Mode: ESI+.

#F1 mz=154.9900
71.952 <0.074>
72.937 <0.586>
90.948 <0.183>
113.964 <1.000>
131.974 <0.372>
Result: Likely inorganic or metal-containing ion. RT 222 s.

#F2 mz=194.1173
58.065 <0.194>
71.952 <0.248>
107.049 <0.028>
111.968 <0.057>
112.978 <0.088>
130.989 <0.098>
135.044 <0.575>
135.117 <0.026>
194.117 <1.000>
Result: Likely formula C11H16NO2 ([M]+, ion C11H16NO2+). RT 248 s.
Chance of each structure for C11H16NO2 [M]+: (4-carboxyphenyl)methyl-trimethylazanium, C[N+](C)(C)Cc1ccc(C(=O)O)cc1 48%; (3-carboxyphenyl)methyl-trimethylazanium, C[N+](C)(C)Cc1cccc(C(=O)O)c1 3%; not listed 49%
Annotated peaks: 58.065 C3H8N+; 107.049 C7H7O+; 135.044 C8H7O2+; 135.117 C10H15+; 194.117 C11H16NO2+ precursor

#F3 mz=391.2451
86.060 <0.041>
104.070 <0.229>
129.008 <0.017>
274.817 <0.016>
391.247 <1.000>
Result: Ion formula probably C21H36NaO5+. Another ion of the same compound would help confirm this. RT 219 s.

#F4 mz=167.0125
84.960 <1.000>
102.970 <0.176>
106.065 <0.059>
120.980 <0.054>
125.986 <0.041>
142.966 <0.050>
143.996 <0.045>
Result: Reads as calcium adduct ion (CaC5H7N2O2+). RT 211 s.

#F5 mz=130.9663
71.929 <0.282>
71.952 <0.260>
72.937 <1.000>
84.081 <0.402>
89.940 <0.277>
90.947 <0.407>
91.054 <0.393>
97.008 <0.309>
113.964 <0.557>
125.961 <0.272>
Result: Likely inorganic or metal-containing ion. RT 208 s.

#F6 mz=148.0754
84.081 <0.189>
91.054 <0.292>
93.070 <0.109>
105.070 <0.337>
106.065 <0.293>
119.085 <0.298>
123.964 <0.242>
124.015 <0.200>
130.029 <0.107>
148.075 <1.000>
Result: Composition C9H10NO+; not identified further. RT 211 s.

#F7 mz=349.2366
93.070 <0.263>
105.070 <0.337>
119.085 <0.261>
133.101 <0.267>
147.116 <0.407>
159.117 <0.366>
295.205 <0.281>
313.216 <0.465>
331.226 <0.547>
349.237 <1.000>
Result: [M+H]+ of C21H32O4; a weak lead is Alfadolone, CC12CC(=O)C3C(CCC4CC(O)CCC43C)C1CCC2C(=O)CO or something close to it. RT 227 s.
Chance of each structure for C21H32O4 [M+H]+: Alfadolone, CC12CC(=O)C3C(CCC4CC(O)CCC43C)C1CCC2C(=O)CO 46%; CC(=O)C1(O)CCC2C3CCC4CC(O)CCC4(C)C3C(=O)CC21C 20%; CC(=O)C1CCC2C3CCC4CC(O)C(O)CC4(C)C3C(=O)CC12C 7%; not listed 27%
Annotated peaks: 93.070 C7H9+; 105.070 C8H9+; 119.085 C9H11+; 133.101 C10H13+; 147.116 C11H15+; 159.117 C12H15+; 295.205 C21H27O+; 313.216 C21H29O2+; 331.226 C21H31O3+; 349.237 C21H33O4+ precursor

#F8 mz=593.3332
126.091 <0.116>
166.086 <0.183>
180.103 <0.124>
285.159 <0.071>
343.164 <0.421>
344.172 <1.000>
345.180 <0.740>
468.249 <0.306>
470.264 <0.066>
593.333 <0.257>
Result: Likely formula C33H44N4O6 ([M+H]+, ion C33H45N4O6+). Likely class: Tetrapyrroles and derivatives. RT 229 s.
Chance of each structure for C33H44N4O6 [M+H]+: CCC1=C(C)C(=O)NC1CC1=NC(=Cc2[nH]c(CC3NC(=O)C(CC)C3C)c(C)c2CCC(=O)O)C(CCC(=O)O)=C1C (in silico) 12%; CCC=C(C)C(Cc1[nH]c(C=C2N=C(CC3NC(=O)C(C)=C3CC)C(C)=C2CCC(=O)O)c(CCC(=O)O)c1C)NC=O 4%; not listed 84%
Annotated peaks: 126.091 C7H12NO+; 166.086 C9H12NO2+; 180.103 C10H14NO2+; 285.159 C17H21N2O2+; 343.164 C19H23N2O4+; 344.172 C19H24N2O4+•; 345.180 C19H25N2O4+; 468.249 C26H34N3O5+; 470.264 C26H36N3O5+; 593.333 C33H45N4O6+ precursor

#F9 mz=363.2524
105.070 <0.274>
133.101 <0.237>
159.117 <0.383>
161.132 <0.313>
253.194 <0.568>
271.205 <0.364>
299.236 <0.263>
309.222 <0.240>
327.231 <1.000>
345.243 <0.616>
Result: Likely formula C22H34O4 ([M+H]+, ion C22H35O4+). Likely class: Steroids and steroid derivatives. RT 249 s.
Chance of each structure: Dinorhyocholic acid, CC(C(=O)O)C1CCC2C3C(O)C(O)C4CC(O)CCC4(C)C3CCC12C as [M+H-H2O]+ 12%; CC1C(=O)OC2CC3C4CCC5CC(O)C(O)CC5(C)C4CCC3(C)C21 as [M+H]+ 9%; CC(C(=O)O)C1CCC2C3CCC4CC(O)CCC4(C)C3C(=O)CC12C as [M+H]+ 8%; Dinoravicholic acid, CC(C(=O)O)C1C(O)CC2C3C(O)CC4CC(O)CCC4(C)C3CCC21C as [M+H-H2O]+ 7%; not listed 64%
Annotated peaks: 105.070 C8H9+; 133.101 C10H13+; 159.117 C12H15+; 161.132 C12H17+; 253.194 C19H25+; 271.205 C19H27O+; 299.236 C21H31O+; 309.222 C22H29O+; 327.231 C22H31O2+

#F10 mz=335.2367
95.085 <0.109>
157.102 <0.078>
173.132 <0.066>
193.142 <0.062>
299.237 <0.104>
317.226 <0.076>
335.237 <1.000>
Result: Ion formula probably C24H31O+. This scan alone may not settle the call. RT 232 s.
Annotated peaks: 95.085 C7H11+; 173.132 C13H17+; 317.226 C24H29+; 335.237 C24H31O+ precursor

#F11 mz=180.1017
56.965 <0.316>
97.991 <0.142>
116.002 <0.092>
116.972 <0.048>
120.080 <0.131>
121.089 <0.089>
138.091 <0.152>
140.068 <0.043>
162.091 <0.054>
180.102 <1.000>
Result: Composition C10H14NO2+; not identified further. RT 202 s.

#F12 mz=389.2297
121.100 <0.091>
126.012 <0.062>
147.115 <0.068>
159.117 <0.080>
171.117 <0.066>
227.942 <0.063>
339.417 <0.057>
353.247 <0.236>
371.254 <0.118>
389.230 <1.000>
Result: Ion formula probably C21H34NaO5+. This scan alone may not settle the call. RT 228 s.

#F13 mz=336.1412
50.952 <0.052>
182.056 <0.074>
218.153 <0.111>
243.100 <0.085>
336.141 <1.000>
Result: Ion formula probably C15H23NNaO6+. This scan alone may not settle the call. RT 199 s.
Annotated peaks: 182.056 C9H10O4+•; 218.153 C14H20NO+; 243.100 C15H15O3+; 336.141 C15H23NNaO6+ precursor

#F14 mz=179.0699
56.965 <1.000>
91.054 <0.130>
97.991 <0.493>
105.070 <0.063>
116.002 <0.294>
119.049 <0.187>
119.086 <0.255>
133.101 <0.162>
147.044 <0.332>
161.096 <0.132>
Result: Composition C10H11O3+; not identified further. Some main peaks are unassigned, so the spectrum may be mixed. RT 233 s.

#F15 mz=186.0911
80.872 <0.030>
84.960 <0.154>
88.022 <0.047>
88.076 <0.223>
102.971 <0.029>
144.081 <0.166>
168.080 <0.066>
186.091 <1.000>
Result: Likely formula C12H11NO ([M+H]+, ion C12H12NO+). RT 198 s.

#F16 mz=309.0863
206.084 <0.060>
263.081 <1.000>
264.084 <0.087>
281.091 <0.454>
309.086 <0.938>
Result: [M+H]+ of C17H12N2O4, probably Flazin, O=C(O)c1cc2c([nH]c3ccccc32)c(-c2ccc(CO)o2)n1. RT 229 s.
Chance of each structure for C17H12N2O4 [M+H]+: Flazin, O=C(O)c1cc2c([nH]c3ccccc32)c(-c2ccc(CO)o2)n1 75%; not listed 25%
Annotated peaks: 263.081 C16H11N2O2+; 281.091 C16H13N2O3+; 309.086 C17H13N2O4+ precursor

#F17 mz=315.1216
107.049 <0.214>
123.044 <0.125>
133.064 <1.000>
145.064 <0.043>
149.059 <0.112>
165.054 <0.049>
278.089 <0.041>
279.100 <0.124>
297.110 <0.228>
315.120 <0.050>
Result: [M+H]+ of C18H18O5; a weak lead is 6-Hydroxyenterolactone, O=C1OCC(Cc2cccc(O)c2)C1Cc1cc(O)ccc1O or something close to it. Likely class: Furanoid lignans. RT 216 s.
Chance of each structure for C18H18O5 [M+H]+: 5-Hydroxyenterolactone, O=C1OCC(Cc2cccc(O)c2)C1Cc1cc(O)cc(O)c1 26%; 4'-Hydroxyenterolactone, O=C1OCC(Cc2ccc(O)c(O)c2)C1Cc1cccc(O)c1 10%; 4-Hydroxyenterolactone, O=C1OCC(Cc2cccc(O)c2)C1Cc1ccc(O)c(O)c1 8%; 6'-Hydroxyenterolactone, O=C1OCC(Cc2cc(O)ccc2O)C1Cc1cccc(O)c1 4%; 6-Hydroxyenterolactone, O=C1OCC(Cc2cccc(O)c2)C1Cc1cc(O)ccc1O 4%; not listed 48%
Annotated peaks: 107.049 C7H7O+; 123.044 C7H7O2+; 133.064 C9H9O+; 145.064 C10H9O+; 149.059 C9H9O2+; 165.054 C9H9O3+; 279.100 C18H15O3+; 315.120 C18H19O5+ precursor

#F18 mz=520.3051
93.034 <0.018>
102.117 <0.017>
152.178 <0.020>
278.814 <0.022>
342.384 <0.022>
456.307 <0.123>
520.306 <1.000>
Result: Ion formula probably C27H47NNaO5S+. RT 234 s.
Annotated peaks: 93.034 C6H5O+; 456.307 C26H43NNaO4+; 520.306 C27H47NNaO5S+ precursor

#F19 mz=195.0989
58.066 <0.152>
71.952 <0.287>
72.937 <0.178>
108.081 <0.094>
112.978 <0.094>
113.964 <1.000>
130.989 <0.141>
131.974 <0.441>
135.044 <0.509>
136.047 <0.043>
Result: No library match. No formula scored well. Small ions: 58.066 C3H8N+. RT 207 s.

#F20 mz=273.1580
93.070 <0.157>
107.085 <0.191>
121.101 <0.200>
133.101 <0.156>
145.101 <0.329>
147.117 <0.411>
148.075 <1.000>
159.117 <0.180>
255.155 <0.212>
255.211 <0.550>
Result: Ion formula probably C16H21N2O2+. This scan alone may not settle the call. RT 212 s.
Annotated peaks: 93.070 C7H9+; 107.085 C8H11+; 121.101 C9H13+; 133.101 C10H13+; 145.101 C11H13+; 147.117 C11H15+; 148.075 C9H10NO+; 159.117 C12H15+

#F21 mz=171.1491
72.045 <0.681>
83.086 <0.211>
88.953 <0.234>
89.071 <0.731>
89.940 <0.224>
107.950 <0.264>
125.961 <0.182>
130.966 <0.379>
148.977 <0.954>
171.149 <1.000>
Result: Ion formula probably C9H19N2O+. RT 232 s.

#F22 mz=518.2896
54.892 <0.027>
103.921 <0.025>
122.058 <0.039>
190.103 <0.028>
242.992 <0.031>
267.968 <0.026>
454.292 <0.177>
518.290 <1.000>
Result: Ion formula probably C27H45NNaO5S+. This scan alone may not settle the call. RT 243 s.
Annotated peaks: 122.058 C5H9NNaO+; 454.292 C26H41NNaO4+; 518.290 C27H45NNaO5S+ precursor

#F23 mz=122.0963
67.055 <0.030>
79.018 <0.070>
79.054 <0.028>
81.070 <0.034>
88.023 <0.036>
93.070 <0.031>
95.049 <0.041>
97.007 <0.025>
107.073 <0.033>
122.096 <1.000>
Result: Composition C8H12N+; not identified further. RT 224 s.

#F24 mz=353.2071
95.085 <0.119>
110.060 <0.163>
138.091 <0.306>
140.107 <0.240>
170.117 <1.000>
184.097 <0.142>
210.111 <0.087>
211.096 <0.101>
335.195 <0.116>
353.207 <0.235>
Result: Ion formula probably C21H30NaO3+. Another ion of the same compound would help confirm this. Some main peaks are unassigned, so the spectrum may be mixed. RT 200 s.

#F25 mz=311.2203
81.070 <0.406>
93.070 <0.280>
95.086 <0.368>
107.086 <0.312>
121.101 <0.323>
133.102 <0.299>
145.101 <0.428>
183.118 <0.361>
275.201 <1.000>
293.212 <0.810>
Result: Ion formula probably C18H31O4+. RT 257 s.

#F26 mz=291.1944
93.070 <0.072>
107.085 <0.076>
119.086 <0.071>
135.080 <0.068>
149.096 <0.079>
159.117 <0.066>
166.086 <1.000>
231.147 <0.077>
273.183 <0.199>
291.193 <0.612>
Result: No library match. No formula scored well. Mass differences fit H2O to 273.183. Small ions: 159.117 C12H15+, 149.096 C10H13O+, 135.080 C9H11O+, 119.086 C9H11+, 107.085 C8H11+, 93.070 C7H9+. RT 210 s.

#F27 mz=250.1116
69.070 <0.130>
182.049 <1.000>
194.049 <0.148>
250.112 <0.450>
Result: [M+H]+ of C11H15N5S; best candidate, uncertain: N-(3-methylbut-2-enyl)-2-methylsulfanyl-7H-purin-6-amine, CSc1nc(NCC=C(C)C)c2[nH]cnc2n1. RT 252 s.
Chance of each structure for C11H15N5S [M+H]+: N-(3-methylbut-2-enyl)-2-methylsulfanyl-7H-purin-6-amine, CSc1nc(NCC=C(C)C)c2[nH]cnc2n1 62%; not listed 38%
Annotated peaks: 69.070 C5H9+; 182.049 C6H8N5S+; 194.049 C7H8N5S+; 250.112 C11H16N5S+ precursor

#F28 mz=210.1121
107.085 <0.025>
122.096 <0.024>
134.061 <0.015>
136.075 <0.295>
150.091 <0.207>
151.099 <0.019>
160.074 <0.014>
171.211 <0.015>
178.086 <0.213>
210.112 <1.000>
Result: Likely formula C11H15NO3 ([M+H]+, ion C11H16NO3+). RT 206 s.
Annotated peaks: 107.085 C8H11+; 122.096 C8H12N+; 134.061 C8H8NO+; 136.075 C8H10NO+; 150.091 C9H12NO+; 160.074 C10H10NO+; 178.086 C10H12NO2+; 210.112 C11H16NO3+ precursor

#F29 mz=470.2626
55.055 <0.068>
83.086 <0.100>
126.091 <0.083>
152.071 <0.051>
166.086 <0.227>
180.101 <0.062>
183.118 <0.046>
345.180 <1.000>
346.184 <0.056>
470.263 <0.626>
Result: Ion formula probably C26H36N3O5+. Possibly formed in the source. RT 233 s.
Annotated peaks: 55.055 C4H7+; 83.086 C6H11+; 126.091 C7H12NO+; 152.071 C8H10NO2+; 166.086 C9H12NO2+; 180.101 C10H14NO2+; 345.180 C19H25N2O4+; 470.263 C26H36N3O5+ precursor

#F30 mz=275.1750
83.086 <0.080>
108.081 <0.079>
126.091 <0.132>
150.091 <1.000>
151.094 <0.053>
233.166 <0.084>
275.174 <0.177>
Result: Likely formula C16H22N2O2 ([M+H]+, ion C16H23N2O2+). RT 220 s.
Annotated peaks: 83.086 C6H11+; 108.081 C7H10N+; 126.091 C7H12NO+; 150.091 C9H12NO+; 275.174 C16H23N2O2+ precursor

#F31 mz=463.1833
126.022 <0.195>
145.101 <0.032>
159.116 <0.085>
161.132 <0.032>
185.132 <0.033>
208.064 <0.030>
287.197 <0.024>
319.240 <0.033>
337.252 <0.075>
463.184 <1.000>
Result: [M+Na]+ of C24H28N2O6; best candidate, uncertain: Diferuloyl putrescine, COc1cc(C=CC(=O)NCCCCNC(=O)C=Cc2ccc(O)c(OC)c2)ccc1O. Likely class: Cinnamic acids and derivatives. Another ion of the same compound would help confirm this. RT 227 s.
Annotated peaks: 145.101 C11H13+; 159.116 C12H15+; 161.132 C12H17+; 185.132 C14H17+; 463.184 C24H28N2NaO6+ precursor

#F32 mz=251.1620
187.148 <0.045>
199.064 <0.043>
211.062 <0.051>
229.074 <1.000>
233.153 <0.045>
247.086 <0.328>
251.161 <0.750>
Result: Ion formula probably C13H24NaO3+. This scan alone may not settle the call. Some main peaks are unassigned, so the spectrum may be mixed. RT 210 s.

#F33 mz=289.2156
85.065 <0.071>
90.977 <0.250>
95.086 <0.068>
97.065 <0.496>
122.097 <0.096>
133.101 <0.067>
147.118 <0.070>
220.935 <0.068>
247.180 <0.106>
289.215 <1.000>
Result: Likely formula C19H28O2 ([M+H]+, ion C19H29O2+). RT 245 s.
Chance of each structure for C19H28O2 [M+H]+: 17beta-hydroxy-5-androsten-3-one, CC12CCC(=O)CC1=CCC1C2CCC2(C)C(O)CCC12 17%; CC1CC2=CC(=O)CCC2(C)C2CCC3(C)OCCC3C12 8%; Benorterone, CC12CCC(=O)C=C1CC1C2CCC2(C)C1CCC2(C)O 8%; CC(=O)C1(C)CCC2C(CCC3=CC(=O)CCC32C)C1C 7%; not listed 60%
Annotated peaks: 85.065 C5H9O+; 95.086 C7H11+; 97.065 C6H9O+; 133.101 C10H13+; 147.118 C11H15+; 289.215 C19H29O2+ precursor

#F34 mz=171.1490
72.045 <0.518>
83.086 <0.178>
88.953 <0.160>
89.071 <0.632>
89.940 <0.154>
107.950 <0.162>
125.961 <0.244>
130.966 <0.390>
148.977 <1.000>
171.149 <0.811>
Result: Ion formula probably C9H19N2O+. RT 208 s.

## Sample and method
Organism or sample type: Rattus
Instrument: Q Exactive
Preparation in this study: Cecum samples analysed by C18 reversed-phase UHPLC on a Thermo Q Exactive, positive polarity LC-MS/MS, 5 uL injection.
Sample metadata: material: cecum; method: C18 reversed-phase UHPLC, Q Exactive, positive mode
Title: SEED - Rat Cecum
Tags: SEED, CMI, rat, cecum
MassIVE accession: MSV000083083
